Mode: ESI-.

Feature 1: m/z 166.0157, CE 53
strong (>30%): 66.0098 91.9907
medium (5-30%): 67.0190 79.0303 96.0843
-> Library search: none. No formula scored well. Observed at 340 s.

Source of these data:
MS platform: Thermo Q Exactive Orbitrap
Run type: blank
Project: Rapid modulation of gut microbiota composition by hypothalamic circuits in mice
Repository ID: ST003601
